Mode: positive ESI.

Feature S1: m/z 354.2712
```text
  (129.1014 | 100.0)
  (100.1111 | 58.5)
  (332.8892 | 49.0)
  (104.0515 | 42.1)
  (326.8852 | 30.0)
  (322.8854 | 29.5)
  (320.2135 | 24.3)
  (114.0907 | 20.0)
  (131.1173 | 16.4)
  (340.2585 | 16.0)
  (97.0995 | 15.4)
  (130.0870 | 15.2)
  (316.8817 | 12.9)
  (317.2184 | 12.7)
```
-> Small ions: 100.1111 C6H14N+, 97.0995 C7H13+. RT 385 s.

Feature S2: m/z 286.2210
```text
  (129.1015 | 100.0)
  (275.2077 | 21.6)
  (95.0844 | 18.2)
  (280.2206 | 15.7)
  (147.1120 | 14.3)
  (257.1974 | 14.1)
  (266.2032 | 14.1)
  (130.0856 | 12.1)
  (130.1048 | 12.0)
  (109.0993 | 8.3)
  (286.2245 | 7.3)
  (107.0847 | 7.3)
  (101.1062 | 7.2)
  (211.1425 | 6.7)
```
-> Small ions: 101.1062 C5H13N2+. RT 386 s.

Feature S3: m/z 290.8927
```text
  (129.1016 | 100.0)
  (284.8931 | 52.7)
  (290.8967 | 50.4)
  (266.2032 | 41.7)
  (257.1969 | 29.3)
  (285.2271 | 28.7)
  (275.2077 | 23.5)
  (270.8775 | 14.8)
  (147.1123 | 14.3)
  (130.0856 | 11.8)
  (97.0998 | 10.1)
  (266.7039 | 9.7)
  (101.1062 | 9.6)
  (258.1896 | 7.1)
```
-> Not annotated. RT 394 s.

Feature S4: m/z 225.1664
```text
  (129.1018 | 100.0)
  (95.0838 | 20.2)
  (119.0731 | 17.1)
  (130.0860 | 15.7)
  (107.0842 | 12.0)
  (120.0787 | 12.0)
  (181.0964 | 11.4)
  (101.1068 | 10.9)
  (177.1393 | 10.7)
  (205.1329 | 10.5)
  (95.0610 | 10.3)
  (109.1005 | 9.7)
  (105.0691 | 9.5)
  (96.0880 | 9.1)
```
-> Small ions: 101.1068 C5H13N2+. RT 350 s.

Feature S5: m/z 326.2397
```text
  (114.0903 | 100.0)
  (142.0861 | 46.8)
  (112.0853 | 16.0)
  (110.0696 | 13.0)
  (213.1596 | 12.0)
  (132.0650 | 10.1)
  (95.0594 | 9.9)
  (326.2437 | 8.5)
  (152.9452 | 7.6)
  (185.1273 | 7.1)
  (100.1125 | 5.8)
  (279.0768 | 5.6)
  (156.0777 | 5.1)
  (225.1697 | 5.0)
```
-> Small ions: 100.1125 C6H14N+. Formula candidates: C17H32N3O3+ (score 0.10, explains 79%). RT 309 s.

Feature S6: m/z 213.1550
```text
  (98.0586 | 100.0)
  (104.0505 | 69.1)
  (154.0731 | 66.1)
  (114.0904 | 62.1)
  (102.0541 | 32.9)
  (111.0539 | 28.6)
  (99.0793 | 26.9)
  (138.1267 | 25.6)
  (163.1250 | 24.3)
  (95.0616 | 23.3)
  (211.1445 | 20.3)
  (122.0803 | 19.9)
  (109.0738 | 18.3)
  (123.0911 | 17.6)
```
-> No annotation. RT 285 s.

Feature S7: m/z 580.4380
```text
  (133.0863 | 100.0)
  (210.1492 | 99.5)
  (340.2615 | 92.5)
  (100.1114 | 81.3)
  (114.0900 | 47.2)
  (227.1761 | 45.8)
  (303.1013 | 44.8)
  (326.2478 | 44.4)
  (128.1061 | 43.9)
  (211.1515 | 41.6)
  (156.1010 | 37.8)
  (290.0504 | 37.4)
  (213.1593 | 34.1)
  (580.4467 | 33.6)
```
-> Small ions: 100.1114 C6H14N+. RT 333 s.

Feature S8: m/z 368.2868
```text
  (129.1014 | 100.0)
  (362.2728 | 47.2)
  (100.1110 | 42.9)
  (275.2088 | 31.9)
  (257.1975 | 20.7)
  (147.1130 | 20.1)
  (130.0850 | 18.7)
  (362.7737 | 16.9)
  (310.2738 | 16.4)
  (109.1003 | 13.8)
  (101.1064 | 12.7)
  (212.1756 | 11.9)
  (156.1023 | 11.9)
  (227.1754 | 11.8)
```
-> Small ions: 101.1064 C5H13N2+, 100.1110 C6H14N+. RT 404 s.

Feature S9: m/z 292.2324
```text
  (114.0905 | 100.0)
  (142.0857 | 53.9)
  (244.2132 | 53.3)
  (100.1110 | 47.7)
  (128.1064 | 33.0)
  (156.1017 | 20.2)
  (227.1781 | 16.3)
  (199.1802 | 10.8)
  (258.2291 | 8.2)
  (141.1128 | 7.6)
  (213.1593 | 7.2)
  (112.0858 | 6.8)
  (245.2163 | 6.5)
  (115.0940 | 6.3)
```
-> Small ions: 100.1110 C6H14N+. RT 297 s.

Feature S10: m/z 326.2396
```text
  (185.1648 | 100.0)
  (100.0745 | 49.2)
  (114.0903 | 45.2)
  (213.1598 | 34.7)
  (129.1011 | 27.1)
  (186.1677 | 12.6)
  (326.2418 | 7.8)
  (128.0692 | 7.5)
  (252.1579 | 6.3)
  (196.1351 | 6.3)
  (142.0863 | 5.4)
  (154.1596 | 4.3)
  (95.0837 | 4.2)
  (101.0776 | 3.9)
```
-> Best ion formula, uncertain: C17H32N3O3+. May be an in-source fragment. RT 437 s.
Peaks: 95.0837 C7H11+ | 100.0745 C5H10NO+ | 114.0903 C6H12NO+ | 128.0692 C6H10NO2+ | 129.1011 C6H13N2O+ | 142.0863 C7H12NO2+ | 154.1596 C10H20N+ | 185.1648 C10H21N2O+ | 213.1598 C11H21N2O2+ | 252.1579 C14H22NO3+ (loss of C3H10N2) | 326.2418 C17H32N3O3+ (precursor)

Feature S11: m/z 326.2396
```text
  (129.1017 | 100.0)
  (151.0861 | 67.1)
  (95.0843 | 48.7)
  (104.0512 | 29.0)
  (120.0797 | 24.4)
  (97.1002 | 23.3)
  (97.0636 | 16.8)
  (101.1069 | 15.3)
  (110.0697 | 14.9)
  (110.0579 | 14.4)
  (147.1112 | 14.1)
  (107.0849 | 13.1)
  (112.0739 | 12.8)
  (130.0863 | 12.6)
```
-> Small ions: 101.1069 C5H13N2+, 97.1002 C7H13+. Formula candidates: C17H32N3O3+ (score 0.12, explains 90%). RT 347 s.

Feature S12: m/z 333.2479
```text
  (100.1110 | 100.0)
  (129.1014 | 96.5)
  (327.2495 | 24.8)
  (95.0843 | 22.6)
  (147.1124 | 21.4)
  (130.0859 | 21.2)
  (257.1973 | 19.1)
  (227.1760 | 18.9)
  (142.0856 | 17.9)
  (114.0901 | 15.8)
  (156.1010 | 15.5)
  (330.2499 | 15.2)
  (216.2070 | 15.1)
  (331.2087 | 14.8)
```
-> Small ions: 100.1110 C6H14N+. Formula candidates: C20H33N2O2+ (score 0.09, explains 79%). RT 342 s.

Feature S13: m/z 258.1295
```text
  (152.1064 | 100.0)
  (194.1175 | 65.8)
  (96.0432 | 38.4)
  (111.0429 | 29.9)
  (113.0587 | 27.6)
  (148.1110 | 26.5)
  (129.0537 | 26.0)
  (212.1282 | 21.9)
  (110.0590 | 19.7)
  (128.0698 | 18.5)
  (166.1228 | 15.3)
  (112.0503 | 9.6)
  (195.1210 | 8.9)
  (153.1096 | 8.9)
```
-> C12H20NO5+; most likely C12H19NO5 as [M+H]+. No structure assigned. RT 290 s.
Peaks: 96.0432 C5H6NO+ | 110.0590 C6H8NO+ | 111.0429 C6H7O2+ | 113.0587 C6H9O2+ | 128.0698 C6H10NO2+ | 129.0537 C6H9O3+ | 148.1110 C10H14N+ | 152.1064 C9H14NO+ | 166.1228 C10H16NO+ (loss of C2H4O4) | 194.1175 C11H16NO2+ (loss of CH2O2 + H2O) | 212.1282 C11H18NO3+ (loss of CH2O2)

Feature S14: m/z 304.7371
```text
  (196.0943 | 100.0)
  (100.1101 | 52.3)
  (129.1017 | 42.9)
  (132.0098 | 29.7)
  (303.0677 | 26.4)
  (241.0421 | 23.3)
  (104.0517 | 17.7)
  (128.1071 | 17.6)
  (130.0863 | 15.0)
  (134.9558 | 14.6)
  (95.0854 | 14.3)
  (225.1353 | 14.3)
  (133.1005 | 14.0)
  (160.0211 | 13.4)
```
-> Small ions: 100.1101 C6H14N+. RT 353 s.

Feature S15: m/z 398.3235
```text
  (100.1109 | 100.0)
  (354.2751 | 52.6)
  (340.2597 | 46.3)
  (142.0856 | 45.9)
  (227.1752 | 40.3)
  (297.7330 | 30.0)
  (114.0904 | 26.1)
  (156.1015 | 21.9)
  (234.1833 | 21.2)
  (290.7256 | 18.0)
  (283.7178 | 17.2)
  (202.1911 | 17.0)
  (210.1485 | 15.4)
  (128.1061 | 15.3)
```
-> Small ions: 100.1109 C6H14N+. Formula candidates: C23H44NO4+ (score 0.47, explains 65%). RT 381 s.

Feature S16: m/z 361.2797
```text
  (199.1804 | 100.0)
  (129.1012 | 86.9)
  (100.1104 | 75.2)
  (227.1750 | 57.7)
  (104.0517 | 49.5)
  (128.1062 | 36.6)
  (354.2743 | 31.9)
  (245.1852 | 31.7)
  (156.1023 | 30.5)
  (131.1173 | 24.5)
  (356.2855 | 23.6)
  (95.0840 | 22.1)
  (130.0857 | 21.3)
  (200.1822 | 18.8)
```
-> Small ions: 100.1104 C6H14N+. RT 399 s.

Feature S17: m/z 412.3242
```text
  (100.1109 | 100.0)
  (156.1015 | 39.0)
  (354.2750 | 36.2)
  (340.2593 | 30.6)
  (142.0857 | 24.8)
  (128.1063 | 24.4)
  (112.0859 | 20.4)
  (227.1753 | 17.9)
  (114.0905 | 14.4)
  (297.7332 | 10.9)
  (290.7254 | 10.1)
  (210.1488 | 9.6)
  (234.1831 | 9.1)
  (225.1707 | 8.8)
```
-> Small ions: 100.1109 C6H14N+. RT 378 s.

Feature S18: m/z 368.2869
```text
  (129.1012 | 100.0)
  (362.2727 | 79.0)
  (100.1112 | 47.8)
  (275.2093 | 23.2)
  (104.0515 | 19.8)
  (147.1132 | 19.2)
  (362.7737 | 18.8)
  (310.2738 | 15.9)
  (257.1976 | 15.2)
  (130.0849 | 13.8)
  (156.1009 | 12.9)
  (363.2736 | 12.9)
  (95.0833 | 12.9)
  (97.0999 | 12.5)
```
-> Small ions: 100.1112 C6H14N+, 97.0999 C7H13+. RT 409 s.

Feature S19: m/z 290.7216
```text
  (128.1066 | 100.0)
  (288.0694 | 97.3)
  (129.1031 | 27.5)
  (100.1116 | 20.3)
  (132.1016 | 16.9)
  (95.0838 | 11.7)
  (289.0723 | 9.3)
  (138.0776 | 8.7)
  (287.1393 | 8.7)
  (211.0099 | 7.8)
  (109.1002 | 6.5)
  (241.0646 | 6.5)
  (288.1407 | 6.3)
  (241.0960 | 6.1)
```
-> Not annotated. RT 336 s.

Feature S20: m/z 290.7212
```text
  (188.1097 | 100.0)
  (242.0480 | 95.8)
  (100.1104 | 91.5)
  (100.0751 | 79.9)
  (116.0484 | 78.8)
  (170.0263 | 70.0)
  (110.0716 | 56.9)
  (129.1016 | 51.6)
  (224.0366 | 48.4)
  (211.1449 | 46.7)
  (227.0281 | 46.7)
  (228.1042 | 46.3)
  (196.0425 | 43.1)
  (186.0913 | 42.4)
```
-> No confident match or formula. RT 331 s.

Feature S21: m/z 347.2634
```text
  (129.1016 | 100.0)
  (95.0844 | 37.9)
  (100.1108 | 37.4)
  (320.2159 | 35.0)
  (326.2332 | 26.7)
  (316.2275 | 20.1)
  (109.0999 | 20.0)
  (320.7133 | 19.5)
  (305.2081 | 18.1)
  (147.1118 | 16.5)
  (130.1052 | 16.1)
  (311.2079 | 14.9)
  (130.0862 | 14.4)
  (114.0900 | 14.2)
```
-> Small ions: 100.1108 C6H14N+. Formula candidates: C21H35N2O2+ (score 0.10, explains 68%). RT 369 s.

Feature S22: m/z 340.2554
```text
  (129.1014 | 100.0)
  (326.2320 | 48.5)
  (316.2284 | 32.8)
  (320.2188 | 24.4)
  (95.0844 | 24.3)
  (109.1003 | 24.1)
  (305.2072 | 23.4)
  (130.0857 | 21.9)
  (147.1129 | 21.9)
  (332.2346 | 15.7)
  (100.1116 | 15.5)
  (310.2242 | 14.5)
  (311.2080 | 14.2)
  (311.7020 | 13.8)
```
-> Small ions: 100.1116 C6H14N+. RT 363 s.

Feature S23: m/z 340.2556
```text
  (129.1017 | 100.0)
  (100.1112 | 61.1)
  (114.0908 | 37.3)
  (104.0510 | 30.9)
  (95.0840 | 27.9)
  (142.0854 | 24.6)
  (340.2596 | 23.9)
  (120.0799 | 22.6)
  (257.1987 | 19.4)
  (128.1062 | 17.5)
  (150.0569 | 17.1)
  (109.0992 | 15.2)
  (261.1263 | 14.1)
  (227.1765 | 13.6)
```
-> Small ions: 100.1112 C6H14N+. RT 359 s.

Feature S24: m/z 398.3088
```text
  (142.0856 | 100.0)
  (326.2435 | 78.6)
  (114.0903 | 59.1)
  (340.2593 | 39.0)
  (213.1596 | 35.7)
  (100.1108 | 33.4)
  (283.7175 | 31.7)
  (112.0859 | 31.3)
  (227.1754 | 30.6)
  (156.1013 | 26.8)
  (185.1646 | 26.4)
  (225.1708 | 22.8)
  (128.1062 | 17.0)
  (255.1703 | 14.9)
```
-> Small ions: 100.1108 C6H14N+. RT 359 s.

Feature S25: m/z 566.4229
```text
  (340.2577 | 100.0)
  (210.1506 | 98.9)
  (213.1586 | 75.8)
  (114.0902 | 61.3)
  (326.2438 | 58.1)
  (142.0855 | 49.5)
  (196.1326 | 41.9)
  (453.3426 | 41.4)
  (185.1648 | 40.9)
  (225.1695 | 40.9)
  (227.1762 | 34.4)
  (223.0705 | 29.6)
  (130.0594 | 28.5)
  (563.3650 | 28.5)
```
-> Not annotated. RT 315 s.

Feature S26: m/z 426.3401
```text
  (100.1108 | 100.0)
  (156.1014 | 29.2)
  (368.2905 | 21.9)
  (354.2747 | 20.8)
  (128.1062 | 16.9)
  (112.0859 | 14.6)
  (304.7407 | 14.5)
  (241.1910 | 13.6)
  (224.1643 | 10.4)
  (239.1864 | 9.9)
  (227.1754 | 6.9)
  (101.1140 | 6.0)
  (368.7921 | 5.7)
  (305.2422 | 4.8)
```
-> Small ions: 100.1108 C6H14N+. RT 402 s.

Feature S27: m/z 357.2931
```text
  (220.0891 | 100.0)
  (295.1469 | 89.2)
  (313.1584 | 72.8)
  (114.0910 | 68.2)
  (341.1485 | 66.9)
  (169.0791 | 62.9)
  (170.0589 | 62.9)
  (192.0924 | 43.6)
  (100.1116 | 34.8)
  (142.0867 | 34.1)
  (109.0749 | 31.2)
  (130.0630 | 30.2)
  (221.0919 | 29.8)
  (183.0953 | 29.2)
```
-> Small ions: 100.1116 C6H14N+. RT 285 s.

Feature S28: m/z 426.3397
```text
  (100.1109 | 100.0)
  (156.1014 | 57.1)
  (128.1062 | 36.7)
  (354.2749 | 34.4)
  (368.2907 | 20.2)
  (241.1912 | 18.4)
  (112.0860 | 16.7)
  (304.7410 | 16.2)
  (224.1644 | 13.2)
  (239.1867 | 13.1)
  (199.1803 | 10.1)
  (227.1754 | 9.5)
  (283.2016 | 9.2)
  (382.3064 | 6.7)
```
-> Small ions: 100.1109 C6H14N+. RT 405 s.

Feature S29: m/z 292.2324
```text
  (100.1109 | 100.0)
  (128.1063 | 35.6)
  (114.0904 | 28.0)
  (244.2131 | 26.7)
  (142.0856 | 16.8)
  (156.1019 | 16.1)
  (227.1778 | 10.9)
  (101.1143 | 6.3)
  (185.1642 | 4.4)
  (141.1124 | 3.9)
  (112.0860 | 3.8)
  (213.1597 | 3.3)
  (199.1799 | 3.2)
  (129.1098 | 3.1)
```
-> Small ions: 100.1109 C6H14N+. RT 287 s.

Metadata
Species: Photorhabdus or Xenorhabdus
Mass spectrometer: impact
Preparation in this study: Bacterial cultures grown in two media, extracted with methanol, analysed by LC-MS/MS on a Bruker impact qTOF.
Method: Bruker impact qTOF LC-MS/MS
Material: bacterial culture extract
Extract: methanol
Study: PhotoXeno Thai screen
